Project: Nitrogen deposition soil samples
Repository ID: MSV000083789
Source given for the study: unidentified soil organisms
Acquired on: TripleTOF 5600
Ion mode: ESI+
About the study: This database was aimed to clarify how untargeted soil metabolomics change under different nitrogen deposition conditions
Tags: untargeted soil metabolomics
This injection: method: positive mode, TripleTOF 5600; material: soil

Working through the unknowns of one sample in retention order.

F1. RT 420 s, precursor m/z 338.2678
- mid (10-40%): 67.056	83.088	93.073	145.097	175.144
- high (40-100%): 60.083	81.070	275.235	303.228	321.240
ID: Ion formula C20H36NO3+; adduct and structure open.

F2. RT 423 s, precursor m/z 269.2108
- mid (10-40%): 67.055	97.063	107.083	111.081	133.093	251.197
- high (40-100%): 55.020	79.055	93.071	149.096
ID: Ion formula probably C16H29O3+. Much of the strong signal is not assigned to this ion.

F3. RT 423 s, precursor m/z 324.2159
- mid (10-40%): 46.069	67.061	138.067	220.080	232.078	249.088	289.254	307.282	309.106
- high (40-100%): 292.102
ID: Ion formula probably C18H30NO4+. This scan alone may not settle the call. Much of the strong signal is not assigned to this ion.

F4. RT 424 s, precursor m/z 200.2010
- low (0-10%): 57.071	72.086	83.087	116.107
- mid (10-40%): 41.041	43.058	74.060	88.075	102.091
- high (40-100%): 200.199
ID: Small ions: 88.075 C4H10NO+, 83.087 C6H11+, 74.060 C3H8NO+, 57.071 C4H9+.

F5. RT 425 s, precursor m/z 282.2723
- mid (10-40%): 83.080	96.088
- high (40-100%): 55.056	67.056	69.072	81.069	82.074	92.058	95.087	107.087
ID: Small ions: 67.056 C5H7+, 55.056 C4H7+.

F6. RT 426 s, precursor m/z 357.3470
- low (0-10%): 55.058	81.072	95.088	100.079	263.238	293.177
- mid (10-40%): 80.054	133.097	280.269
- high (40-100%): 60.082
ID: Ion formula probably C21H45N2O2+.
Assigned peaks: 60.082 = C3H10N+; 133.097 = C5H13N2O2+

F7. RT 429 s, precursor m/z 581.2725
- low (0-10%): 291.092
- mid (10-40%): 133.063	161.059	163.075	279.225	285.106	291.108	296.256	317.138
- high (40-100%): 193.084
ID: Tentatively COc1cc(C(OC)C(COC(=O)CC(C)C)Oc2ccc(C=CCOC(=O)CC(C)C)cc2OC)ccc1O (C31H42O9, [M+Na]+). Likely class: Phenols.
Ranked candidates for C31H42O9 [M+Na]+: COc1cc(C(OC)C(COC(=O)CC(C)C)Oc2ccc(C=CCOC(=O)CC(C)C)cc2OC)ccc1O 0.51; other 0.49
Assigned peaks: 133.063 = C7H10NaO+

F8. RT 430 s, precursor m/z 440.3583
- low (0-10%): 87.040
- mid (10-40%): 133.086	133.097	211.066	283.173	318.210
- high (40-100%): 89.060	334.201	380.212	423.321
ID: Ion formula probably C22H50NO7+. Much of the strong signal is not assigned to this ion.
